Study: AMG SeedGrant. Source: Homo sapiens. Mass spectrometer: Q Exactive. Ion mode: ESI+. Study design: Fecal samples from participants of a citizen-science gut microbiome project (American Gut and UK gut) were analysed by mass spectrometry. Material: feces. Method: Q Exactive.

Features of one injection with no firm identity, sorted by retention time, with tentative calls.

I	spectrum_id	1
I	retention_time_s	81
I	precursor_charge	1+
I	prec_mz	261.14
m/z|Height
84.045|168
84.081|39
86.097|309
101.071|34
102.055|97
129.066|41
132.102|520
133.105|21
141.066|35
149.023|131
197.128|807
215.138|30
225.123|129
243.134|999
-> Low-mass fragments fit 102.055 C4H8NO2+, 86.097 C5H12N+, 84.045 C4H6NO+.

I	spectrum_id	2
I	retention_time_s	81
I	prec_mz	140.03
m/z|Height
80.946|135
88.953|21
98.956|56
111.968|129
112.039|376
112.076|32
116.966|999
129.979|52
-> Likely inorganic or metal-containing ion. Confidence 0.80.

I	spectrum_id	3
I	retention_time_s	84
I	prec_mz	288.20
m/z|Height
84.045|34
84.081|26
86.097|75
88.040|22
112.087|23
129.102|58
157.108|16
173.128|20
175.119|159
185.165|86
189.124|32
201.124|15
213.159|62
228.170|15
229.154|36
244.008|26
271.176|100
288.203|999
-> Low-mass fragments fit 88.040 C3H6NO2+, 86.097 C5H12N+, 84.081 C5H10N+, 84.045 C4H6NO+.

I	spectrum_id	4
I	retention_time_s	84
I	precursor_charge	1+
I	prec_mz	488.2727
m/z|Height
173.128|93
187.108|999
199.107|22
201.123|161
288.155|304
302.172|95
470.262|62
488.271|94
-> No confident match or formula.

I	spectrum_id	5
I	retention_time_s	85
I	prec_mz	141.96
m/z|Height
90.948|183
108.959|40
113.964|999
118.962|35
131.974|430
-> Likely inorganic or metal-containing ion. Confidence 0.80.

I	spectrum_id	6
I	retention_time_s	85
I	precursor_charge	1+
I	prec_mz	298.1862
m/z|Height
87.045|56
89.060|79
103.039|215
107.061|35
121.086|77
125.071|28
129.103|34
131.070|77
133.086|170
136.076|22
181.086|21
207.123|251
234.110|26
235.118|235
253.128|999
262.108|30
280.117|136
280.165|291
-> Low-mass fragments fit 133.086 C6H13O3+, 121.086 C5H13O3+, 89.060 C4H9O2+, 87.045 C4H7O2+.

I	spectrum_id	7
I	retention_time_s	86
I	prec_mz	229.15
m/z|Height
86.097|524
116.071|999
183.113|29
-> Low-mass fragments fit 86.097 C5H12N+.

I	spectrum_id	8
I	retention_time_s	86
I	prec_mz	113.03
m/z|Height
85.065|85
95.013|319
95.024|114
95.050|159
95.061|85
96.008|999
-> No confident match or formula.

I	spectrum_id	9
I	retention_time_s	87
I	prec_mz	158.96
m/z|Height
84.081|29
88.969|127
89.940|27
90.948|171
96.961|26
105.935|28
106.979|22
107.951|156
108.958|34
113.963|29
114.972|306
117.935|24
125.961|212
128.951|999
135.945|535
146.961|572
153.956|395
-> Likely inorganic or metal-containing ion. Confidence 0.80.

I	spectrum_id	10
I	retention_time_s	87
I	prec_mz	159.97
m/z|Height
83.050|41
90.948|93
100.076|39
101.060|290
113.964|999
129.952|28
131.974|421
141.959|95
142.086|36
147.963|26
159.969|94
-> Likely inorganic or metal-containing ion. Confidence 0.80.

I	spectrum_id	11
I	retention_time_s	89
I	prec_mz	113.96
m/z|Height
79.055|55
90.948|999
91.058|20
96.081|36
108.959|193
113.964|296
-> Likely inorganic or metal-containing ion. A better scan would help confirm this. Confidence 0.78.

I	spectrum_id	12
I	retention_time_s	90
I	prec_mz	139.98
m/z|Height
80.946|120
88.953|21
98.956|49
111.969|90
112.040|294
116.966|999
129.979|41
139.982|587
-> Likely inorganic or metal-containing ion. Confidence 0.80.

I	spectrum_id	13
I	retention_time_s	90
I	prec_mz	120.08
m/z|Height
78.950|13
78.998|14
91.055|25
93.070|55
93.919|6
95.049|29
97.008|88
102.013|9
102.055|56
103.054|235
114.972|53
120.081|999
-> Low-mass fragments fit 103.054 C8H7+, 93.070 C7H9+, 91.055 C7H7+.

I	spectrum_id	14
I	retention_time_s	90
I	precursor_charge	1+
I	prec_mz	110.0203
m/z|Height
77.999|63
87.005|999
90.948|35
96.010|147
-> Likely magnesium adduct ion: MgC2H4N3O+. Confidence 0.92.

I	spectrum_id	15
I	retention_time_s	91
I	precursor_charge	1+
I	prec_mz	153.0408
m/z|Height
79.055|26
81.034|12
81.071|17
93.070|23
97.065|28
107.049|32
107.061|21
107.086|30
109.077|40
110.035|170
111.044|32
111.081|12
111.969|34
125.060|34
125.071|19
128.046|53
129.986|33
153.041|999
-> Low-mass fragments fit 111.044 C6H7O2+, 107.049 C7H7O+, 79.055 C6H7+.

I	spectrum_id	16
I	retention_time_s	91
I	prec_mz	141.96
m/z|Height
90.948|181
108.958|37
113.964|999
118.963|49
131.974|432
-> Likely inorganic or metal-containing ion. Confidence 0.80.

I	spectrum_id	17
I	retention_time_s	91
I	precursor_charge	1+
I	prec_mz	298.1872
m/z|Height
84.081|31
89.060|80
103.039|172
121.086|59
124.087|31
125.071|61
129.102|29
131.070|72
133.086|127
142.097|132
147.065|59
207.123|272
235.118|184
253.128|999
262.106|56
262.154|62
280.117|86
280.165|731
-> Low-mass fragments fit 142.097 C6H12N3O+, 133.086 C6H13O3+, 125.071 C6H9N2O+, 121.086 C5H13O3+, 89.060 C4H9O2+.

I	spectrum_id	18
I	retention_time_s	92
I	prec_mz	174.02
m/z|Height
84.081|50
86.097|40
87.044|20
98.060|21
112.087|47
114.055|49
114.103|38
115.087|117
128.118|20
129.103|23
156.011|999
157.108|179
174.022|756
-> No annotation.

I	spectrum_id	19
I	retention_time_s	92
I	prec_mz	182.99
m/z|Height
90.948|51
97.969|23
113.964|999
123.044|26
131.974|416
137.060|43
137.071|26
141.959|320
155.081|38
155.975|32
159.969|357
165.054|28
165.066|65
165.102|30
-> Likely inorganic or metal-containing ion. Confidence 0.80.

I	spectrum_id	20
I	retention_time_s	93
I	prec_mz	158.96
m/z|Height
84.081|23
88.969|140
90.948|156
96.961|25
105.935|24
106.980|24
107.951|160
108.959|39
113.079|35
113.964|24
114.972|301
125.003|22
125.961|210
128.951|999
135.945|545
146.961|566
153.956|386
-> Likely inorganic or metal-containing ion. Confidence 0.80.

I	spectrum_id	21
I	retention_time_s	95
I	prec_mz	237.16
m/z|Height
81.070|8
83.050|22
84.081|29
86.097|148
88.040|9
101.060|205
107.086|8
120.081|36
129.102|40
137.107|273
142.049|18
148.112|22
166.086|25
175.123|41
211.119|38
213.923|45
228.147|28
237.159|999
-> Low-mass fragments fit 148.112 C10H14N+, 137.107 C8H13N2+, 129.102 C6H13N2O+, 120.081 C8H10N+, 101.060 C5H9O2+, 86.097 C5H12N+, 84.081 C5H10N+, 83.050 C5H7O+.

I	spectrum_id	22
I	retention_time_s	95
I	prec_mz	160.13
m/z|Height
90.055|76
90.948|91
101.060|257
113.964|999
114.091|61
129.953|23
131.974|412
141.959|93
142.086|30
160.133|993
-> Low-mass fragments fit 114.091 C6H12NO+.

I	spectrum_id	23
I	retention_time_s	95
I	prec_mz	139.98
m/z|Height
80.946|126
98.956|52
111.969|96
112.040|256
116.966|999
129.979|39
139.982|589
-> Likely inorganic or metal-containing ion. Confidence 0.80.

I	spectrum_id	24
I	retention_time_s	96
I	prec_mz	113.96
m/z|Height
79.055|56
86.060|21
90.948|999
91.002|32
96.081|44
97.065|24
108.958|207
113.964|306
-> Likely inorganic or metal-containing ion. A better scan would help confirm this. Confidence 0.77.

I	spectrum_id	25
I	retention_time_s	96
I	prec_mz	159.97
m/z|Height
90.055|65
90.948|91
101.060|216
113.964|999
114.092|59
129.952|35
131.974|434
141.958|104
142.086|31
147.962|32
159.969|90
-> Likely inorganic or metal-containing ion. Confidence 0.80.
